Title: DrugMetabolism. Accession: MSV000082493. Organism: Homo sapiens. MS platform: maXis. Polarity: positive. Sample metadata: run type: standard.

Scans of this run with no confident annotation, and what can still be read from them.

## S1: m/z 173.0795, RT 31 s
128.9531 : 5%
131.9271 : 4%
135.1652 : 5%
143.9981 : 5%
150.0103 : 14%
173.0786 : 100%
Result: Ion formula probably C6H14NaO4+. This ion alone may not settle the call.

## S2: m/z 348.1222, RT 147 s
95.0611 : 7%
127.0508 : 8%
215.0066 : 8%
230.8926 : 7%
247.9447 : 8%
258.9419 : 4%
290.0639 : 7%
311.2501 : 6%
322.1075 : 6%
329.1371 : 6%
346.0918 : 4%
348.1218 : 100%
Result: Ion formula probably C21H18NO4+. A better scan would help confirm this.

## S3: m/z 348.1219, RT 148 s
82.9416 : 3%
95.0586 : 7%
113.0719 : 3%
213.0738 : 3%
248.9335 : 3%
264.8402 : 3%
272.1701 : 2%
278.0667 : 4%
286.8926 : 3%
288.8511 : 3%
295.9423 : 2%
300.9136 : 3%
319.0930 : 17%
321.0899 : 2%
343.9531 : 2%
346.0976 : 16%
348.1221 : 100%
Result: Ion formula probably C21H18NO4+. A better scan would help confirm this.

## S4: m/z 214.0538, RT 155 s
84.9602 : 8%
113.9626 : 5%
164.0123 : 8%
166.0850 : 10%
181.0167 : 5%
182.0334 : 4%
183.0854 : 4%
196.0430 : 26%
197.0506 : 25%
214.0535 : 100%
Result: C9H12NO3S+; most likely C9H11NO3S as [M+H]+. No structure assigned.
Annotated peaks: 214.0535 = C9H12NO3S+ (precursor); 196.0430 = C9H10NO2S+ (loss of H2O); 166.0850 = C9H12NO2+ (loss of OS); 113.9626 = C3NO2S+ (loss of C6H12O)
Structure candidates for C9H11NO3S [M+H]+, most likely first: COc1cc2c(cc1OC)S(=O)CN2 (in silico) (0.19); none of these (0.81)

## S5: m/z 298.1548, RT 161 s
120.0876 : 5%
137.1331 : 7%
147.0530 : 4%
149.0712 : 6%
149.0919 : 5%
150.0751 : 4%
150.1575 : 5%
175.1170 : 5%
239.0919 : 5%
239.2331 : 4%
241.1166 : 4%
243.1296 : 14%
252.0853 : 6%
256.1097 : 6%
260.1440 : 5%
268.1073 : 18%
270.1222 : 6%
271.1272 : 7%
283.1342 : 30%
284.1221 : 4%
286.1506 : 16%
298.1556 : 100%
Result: Ion formula probably C17H20N3O2+. A better scan would help confirm this.

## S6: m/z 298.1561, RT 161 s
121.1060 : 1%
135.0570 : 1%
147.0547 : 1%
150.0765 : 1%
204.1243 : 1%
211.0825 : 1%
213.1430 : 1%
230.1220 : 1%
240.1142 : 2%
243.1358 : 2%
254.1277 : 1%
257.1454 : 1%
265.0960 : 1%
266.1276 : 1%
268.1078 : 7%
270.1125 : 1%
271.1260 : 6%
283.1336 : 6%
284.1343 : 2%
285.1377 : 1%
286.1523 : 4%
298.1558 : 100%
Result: Ion formula probably C17H20N3O2+. A better scan would help confirm this.

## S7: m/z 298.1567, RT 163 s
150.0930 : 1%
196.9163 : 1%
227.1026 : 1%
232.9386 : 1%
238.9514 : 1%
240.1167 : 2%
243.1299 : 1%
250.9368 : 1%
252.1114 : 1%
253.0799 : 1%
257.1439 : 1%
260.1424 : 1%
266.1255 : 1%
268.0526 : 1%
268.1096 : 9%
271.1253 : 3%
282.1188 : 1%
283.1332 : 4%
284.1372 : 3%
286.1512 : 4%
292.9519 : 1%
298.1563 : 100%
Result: Ion formula probably C17H20N3O2+. A better scan would help confirm this.
Annotated peaks: 298.1563 = C17H20N3O2+ (precursor); 284.1372 = C16H18N3O2+ (loss of CH2); 268.1096 = C15H14N3O2+ (loss of C2H6); 266.1255 = C16H16N3O+ (loss of CH4O); 252.1114 = C15H14N3O+ (loss of C2H6O)

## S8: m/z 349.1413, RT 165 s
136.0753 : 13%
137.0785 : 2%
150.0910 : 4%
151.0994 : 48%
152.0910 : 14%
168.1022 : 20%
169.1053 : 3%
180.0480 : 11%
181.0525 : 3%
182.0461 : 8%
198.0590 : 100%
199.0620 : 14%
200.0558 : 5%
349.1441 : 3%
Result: Ion formula probably C20H22NaO4+. This ion alone may not settle the call. Much of the strong signal is not assigned to this ion.

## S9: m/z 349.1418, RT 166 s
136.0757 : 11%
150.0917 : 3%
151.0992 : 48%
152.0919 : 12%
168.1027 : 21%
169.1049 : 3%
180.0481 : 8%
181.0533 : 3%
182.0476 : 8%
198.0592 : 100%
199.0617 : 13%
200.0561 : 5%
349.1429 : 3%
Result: Ion formula probably C20H22NaO4+. This ion alone may not settle the call. Much of the strong signal is not assigned to this ion.

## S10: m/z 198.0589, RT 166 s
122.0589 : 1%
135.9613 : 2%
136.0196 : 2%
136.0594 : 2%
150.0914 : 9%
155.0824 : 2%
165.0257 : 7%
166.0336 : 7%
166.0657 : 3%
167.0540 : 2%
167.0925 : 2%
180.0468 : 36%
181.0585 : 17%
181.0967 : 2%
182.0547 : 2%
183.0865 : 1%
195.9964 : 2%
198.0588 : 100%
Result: C9H12NO2S+; most likely C9H11NO2S as [M+H]+. No structure assigned. A better scan would help confirm this.
Annotated peaks: 198.0588 = C9H12NO2S+ (precursor); 180.0468 = C9H10NOS+ (loss of H2O); 150.0914 = C9H12NO+ (loss of OS); 136.0196 = C7H6NS+ (loss of C2H6O2)

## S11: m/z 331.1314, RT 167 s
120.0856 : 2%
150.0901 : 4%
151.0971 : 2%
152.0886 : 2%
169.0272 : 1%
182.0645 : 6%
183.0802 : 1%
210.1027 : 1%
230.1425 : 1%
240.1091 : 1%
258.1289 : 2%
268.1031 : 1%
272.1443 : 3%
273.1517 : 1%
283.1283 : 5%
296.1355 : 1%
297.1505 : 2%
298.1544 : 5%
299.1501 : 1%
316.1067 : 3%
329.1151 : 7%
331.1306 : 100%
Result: Precursor loses CH4S to 283.1283.

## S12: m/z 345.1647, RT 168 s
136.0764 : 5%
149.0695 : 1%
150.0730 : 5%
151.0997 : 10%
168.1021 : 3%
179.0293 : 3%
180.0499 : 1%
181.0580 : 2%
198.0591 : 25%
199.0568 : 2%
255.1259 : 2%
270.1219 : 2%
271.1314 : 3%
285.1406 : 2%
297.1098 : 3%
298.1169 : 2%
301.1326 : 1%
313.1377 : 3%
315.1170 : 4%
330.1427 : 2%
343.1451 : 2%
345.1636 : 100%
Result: Tentative formulas, best first: C15H25N2O7+, score 0.21. Precursor loses CH4O to 313.1377.

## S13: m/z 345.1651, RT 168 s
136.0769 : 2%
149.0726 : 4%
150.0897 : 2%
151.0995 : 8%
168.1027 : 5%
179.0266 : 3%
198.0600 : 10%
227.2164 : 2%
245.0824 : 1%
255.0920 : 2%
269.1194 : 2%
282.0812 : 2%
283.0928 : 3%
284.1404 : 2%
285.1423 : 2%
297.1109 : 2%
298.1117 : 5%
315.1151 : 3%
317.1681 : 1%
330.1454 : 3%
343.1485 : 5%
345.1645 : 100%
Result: Precursor loses CO to 317.1681, C2H4O2 to 285.1423.

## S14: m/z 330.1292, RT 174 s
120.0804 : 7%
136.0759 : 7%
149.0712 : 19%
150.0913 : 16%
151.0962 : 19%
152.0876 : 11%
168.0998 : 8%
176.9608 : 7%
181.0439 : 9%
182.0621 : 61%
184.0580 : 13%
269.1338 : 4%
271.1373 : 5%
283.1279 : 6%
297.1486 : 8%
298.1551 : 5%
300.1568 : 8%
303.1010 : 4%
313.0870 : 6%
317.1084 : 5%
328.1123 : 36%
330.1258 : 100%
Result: [M+H]+ of C17H19N3O2S, probably Ufiprazole, COc1ccc2nc(SCc3ncc(C)c(OC)c3C)[nH]c2c1.
Annotated peaks: 330.1258 = C17H20N3O2S+ (precursor); 298.1551 = C17H20N3O2+ (loss of S); 182.0621 = C9H12NOS+ (piece *SCc1ncc(C)c(OC)c1C); 181.0439 = C8H9N2OS+ (piece *Sc1nc2ccc(OC)cc2[nH]1); 168.0998 = C9H14NO2+ (loss of C8H6N2S); 150.0913 = C9H12NO+ (piece *Cc1ncc(C)c(OC)c1C); 149.0712 = C8H9N2O+ (piece *c1nc2ccc(OC)cc2[nH]1); 136.0759 = C8H10NO+ (piece *c1ncc(C)c(OC)c1C); 120.0804 = C8H10N+
Structure candidates for C17H19N3O2S [M+H]+, most likely first: Ufiprazole, COc1ccc2nc(SCc3ncc(C)c(OC)c3C)[nH]c2c1 (0.88); none of these (0.12)

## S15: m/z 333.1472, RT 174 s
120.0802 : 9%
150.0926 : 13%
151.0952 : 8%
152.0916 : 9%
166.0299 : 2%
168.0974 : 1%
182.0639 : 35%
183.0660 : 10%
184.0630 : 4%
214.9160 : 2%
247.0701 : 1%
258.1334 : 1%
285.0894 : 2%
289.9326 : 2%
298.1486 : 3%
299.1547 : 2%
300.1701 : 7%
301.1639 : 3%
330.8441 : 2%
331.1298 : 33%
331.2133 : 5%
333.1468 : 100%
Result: Tentative formulas, best first: C14H25N2O5S+, score 0.10.

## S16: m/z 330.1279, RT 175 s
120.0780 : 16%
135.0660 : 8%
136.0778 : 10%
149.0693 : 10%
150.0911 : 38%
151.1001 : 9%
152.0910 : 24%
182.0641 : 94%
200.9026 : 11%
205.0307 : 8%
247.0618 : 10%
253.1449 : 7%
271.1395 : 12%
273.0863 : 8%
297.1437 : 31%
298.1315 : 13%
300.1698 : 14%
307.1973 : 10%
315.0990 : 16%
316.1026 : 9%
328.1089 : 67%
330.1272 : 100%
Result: [M+H]+ of C17H19N3O2S, probably Ufiprazole, COc1ccc2nc(SCc3ncc(C)c(OC)c3C)[nH]c2c1.
Annotated peaks: 330.1272 = C17H20N3O2S+ (precursor); 205.0307 = C11H9O2S+ (loss of C6H11N3); 182.0641 = C9H12NOS+ (piece *SCc1ncc(C)c(OC)c1C); 150.0911 = C9H12NO+ (piece *Cc1ncc(C)c(OC)c1C); 149.0693 = C8H9N2O+ (piece *c1nc2ccc(OC)cc2[nH]1); 136.0778 = C5H14NOS+ (loss of C12H6N2O)
Structure candidates for C17H19N3O2S [M+H]+, most likely first: Ufiprazole, COc1ccc2nc(SCc3ncc(C)c(OC)c3C)[nH]c2c1 (0.87); none of these (0.13)

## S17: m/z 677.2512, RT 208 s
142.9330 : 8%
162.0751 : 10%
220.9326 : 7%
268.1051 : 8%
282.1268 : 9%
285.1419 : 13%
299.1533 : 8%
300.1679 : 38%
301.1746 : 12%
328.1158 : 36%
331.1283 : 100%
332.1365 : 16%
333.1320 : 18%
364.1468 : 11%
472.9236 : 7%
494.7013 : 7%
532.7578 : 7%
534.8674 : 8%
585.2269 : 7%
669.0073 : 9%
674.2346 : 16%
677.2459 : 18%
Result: Unassigned.

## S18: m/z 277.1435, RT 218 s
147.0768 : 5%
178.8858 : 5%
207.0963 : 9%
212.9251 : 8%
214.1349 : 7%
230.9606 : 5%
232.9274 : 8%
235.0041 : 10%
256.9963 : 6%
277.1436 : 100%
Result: Ion formula probably C16H21O4+. A better scan would help confirm this.

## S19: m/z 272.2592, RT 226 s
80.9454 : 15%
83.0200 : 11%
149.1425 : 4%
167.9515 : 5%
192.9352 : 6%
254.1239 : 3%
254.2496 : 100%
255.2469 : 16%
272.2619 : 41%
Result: Ion formula probably C16H34NO2+.

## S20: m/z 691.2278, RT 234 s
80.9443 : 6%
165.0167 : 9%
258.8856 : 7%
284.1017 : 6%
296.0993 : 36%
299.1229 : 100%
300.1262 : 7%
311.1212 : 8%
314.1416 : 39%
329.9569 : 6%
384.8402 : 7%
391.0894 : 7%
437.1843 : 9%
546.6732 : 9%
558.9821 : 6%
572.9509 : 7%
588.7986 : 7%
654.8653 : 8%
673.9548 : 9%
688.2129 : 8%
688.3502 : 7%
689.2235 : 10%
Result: Tentative formulas, best first: C39H35N2O10+, score 0.09.

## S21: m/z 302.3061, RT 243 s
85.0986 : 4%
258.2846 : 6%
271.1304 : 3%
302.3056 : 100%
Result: Ion formula probably C18H40NO2+.

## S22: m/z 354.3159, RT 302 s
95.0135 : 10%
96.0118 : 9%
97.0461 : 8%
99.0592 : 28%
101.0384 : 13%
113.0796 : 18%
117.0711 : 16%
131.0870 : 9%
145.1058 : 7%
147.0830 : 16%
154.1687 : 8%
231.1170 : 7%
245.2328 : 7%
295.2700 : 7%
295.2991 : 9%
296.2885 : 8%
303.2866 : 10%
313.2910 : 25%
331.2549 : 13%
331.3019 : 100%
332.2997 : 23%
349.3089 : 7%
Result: By mass alone: 101.0384 C8H5+.
